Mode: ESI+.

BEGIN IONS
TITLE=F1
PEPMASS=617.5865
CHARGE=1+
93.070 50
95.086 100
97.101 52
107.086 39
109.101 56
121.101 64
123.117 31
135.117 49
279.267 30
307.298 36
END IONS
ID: Ranked ion formulas (unconfirmed): C41H77O3+ (83% of fragment height). If right, neutral C41H76O3, [M+H]+. Under C41H77O3+: assigned ions: 307.298 C21H39O+, 279.267 C19H35O+, 135.117 C10H15+, 123.117 C9H15+, 121.101 C9H13+, 109.101 C8H13+, 107.086 C8H11+, 97.101 C7H13+, 95.086 C7H11+, 93.070 C7H9+. Eluted at 3746 s.

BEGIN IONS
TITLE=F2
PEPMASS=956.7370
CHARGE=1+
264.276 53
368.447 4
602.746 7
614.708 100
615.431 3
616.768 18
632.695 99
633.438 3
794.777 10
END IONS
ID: Composition C54H102NO12+; not identified further. This scan alone may not settle the call. Eluted at 3658 s.

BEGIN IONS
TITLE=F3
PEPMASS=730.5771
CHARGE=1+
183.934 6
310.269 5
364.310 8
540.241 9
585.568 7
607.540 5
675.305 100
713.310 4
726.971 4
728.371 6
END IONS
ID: Composition C41H81NO7P+; not identified further. This scan alone may not settle the call. Eluted at 3722 s.

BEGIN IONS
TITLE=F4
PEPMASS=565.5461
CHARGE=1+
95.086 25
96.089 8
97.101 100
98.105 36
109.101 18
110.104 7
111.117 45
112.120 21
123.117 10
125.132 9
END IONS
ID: Fragments with one fitting formula: 125.132 C9H17+, 123.117 C9H15+, 111.117 C8H15+, 109.101 C8H13+, 97.101 C7H13+, 95.086 C7H11+. Eluted at 3733 s.

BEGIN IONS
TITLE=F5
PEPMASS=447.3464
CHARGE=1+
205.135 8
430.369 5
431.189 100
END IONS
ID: Tentative composition C28H47O4+. Eluted at 3632 s.

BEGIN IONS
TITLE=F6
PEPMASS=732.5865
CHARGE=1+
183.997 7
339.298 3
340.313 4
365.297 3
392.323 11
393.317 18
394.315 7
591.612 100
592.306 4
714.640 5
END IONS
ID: Tentative composition C41H83NO7P+. This scan alone may not settle the call. Eluted at 3605 s.

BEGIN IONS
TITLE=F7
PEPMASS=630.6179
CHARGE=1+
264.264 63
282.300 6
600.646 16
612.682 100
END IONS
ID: Tentative composition C42H80NO2+. Some main peaks are unassigned, so the spectrum may be mixed. Eluted at 3754 s.

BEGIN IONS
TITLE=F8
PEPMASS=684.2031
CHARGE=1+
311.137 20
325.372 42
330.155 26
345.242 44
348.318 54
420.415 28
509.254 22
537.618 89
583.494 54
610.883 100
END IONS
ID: Likely siloxane background ion. This scan alone may not settle the call. (p = 0.93). Eluted at 3581 s.

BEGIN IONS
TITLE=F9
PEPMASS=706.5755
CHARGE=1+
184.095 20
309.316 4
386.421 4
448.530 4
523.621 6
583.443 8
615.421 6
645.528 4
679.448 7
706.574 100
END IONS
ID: Composition C39H81NO7P+; not identified further. This scan alone may not settle the call. Eluted at 3574 s.

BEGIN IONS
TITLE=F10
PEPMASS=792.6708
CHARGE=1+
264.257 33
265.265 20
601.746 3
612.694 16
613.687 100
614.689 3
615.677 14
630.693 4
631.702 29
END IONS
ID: Composition C48H90NO7+; not identified further. This scan alone may not settle the call. Some main peaks are unassigned, so the spectrum may be mixed. Eluted at 3582 s.

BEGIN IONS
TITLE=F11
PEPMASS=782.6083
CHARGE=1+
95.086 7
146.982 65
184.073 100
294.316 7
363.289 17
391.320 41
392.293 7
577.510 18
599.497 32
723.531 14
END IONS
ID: Tentative composition C45H85NO7P+. (p = 0.77). Eluted at 3709 s.
Peak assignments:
  95.086 C7H11+
  184.073 C5H15NO4P+
  294.316 C20H40N+
  363.289 C23H39O3+
  391.320 C25H43O3+
  392.293 C20H43NO4P+
  723.531 C42H76O7P+ (C3H9N lost)

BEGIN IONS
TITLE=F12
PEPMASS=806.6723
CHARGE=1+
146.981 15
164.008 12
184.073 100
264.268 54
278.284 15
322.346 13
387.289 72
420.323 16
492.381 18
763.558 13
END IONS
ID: Not annotated. Eluted at 3670 s.

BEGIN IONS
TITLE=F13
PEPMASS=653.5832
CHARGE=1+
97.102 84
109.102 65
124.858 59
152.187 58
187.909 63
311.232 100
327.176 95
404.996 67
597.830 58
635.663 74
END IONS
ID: Tentative composition C39H77N2O5+. This ion alone may not settle the call. Eluted at 3584 s.

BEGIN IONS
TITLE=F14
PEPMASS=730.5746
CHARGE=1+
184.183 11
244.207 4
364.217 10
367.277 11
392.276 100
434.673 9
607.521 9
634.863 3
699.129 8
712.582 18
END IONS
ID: Tentative composition C41H81NO7P+. Eluted at 3657 s.

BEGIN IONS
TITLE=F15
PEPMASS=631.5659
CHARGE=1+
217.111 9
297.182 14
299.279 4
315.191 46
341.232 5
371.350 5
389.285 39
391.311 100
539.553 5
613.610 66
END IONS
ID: Composition C41H75O4+; not identified further. This scan alone may not settle the call. Some main peaks are unassigned, so the spectrum may be mixed. Eluted at 3718 s.

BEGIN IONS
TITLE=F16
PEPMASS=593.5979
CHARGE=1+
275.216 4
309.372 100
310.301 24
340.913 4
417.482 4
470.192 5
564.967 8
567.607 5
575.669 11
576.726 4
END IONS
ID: Composition C38H77N2O2+; not identified further. This scan alone may not settle the call. Some main peaks are unassigned, so the spectrum may be mixed. Eluted at 3698 s.

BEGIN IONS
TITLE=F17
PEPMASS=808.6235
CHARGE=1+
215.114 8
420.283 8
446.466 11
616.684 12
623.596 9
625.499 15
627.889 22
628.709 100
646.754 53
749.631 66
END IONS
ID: Tentative composition C47H87NO7P+. This scan alone may not settle the call. Some main peaks are unassigned, so the spectrum may be mixed. Eluted at 3672 s.

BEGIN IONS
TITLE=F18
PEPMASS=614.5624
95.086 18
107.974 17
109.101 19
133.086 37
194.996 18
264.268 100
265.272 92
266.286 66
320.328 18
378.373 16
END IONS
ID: Fragments with one fitting formula: 133.086 C6H13O3+, 109.101 C8H13+, 95.086 C7H11+. Possible markers: 133.086 (polyethylene glycol unit). Eluted at 3578 s.

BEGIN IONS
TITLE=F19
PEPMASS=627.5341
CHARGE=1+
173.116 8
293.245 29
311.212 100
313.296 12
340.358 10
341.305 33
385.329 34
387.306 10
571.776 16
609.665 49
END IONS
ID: Composition C41H71O4+; not identified further. This scan alone may not settle the call. Eluted at 3560 s.

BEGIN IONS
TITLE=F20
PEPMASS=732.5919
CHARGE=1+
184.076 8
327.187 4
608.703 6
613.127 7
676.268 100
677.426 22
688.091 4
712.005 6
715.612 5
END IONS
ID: Tentative composition C41H83NO7P+. Eluted at 3736 s.

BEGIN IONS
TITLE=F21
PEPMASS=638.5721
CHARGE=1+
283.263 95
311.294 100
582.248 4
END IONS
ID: Tentative composition C39H76NO5+. Eluted at 3655 s.
Peak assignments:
  283.263 C18H35O2+
  311.294 C20H39O2+

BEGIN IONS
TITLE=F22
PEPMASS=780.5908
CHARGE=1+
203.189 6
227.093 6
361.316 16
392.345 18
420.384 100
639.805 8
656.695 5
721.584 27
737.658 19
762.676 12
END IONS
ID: Probably PE 40:3, C45H84NO8P, as [M+H-H2O]+. (p = 0.71). Eluted at 3609 s.
Peak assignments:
  420.384 C27H50NO2+

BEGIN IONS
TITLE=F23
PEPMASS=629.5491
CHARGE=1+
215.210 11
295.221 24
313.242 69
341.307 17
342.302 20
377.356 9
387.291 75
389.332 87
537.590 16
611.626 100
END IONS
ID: Composition C41H73O4+; not identified further. This scan alone may not settle the call. Some main peaks are unassigned, so the spectrum may be mixed. Eluted at 3615 s.

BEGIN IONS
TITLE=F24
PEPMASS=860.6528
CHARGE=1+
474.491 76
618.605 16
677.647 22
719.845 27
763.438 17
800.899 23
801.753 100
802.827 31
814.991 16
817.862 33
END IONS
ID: Composition C51H91NO7P+; not identified further. This scan alone may not settle the call. Eluted at 3763 s.

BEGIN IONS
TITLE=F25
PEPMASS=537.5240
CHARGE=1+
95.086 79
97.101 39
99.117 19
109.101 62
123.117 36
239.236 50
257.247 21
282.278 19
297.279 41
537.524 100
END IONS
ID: Ranked ion formulas (unconfirmed): C35H69O3+ (80% of fragment height). If right, neutral C35H68O3, [M+H]+. Under C35H69O3+: fragment formulas: 297.279 C19H37O2+, 257.247 C16H33O2+, 239.236 C16H31O+, 123.117 C9H15+, 109.101 C8H13+, 99.117 C7H15+, 97.101 C7H13+, 95.086 C7H11+. Eluted at 3717 s.

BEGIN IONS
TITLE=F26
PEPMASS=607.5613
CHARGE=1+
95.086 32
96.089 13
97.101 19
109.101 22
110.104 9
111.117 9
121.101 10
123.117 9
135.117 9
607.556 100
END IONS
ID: Fragments with one fitting formula: 135.117 C10H15+, 123.117 C9H15+, 121.101 C9H13+, 111.117 C8H15+, 109.101 C8H13+, 97.101 C7H13+, 95.086 C7H11+. Eluted at 3744 s.

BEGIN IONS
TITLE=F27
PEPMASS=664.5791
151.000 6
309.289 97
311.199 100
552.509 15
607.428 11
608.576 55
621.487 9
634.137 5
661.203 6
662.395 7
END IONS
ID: Tentative composition C41H76NO5+. Eluted at 3613 s.

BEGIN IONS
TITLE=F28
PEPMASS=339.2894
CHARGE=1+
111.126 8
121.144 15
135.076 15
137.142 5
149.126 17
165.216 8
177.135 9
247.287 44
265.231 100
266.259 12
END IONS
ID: Composition C21H39O3+; not identified further. This scan alone may not settle the call. Some main peaks are unassigned, so the spectrum may be mixed. Eluted at 3719 s.

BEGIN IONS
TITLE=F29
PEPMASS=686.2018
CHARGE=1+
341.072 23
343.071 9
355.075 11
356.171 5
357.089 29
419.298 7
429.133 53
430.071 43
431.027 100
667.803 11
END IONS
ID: Likely siloxane background ion. This scan alone may not settle the call. (p = 0.93). Eluted at 3581 s.

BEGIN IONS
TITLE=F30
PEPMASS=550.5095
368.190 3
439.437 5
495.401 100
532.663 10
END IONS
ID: Tentative composition C35H66NO3+. The selected precursor is its M+2 isotope peak. Eluted at 3634 s.

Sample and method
Source: Homo sapiens
Mass spectrometer: LTQ Orbitrap Velos
Method: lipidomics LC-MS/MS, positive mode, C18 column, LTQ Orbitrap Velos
Treatment: mock infection
Material: cultured lung cells, lipid extract
Time: 12 h
Strain: Calu-3
Extract: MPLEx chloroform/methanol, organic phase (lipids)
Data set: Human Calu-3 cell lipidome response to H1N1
Tags: omics, lipidomics, H7N9
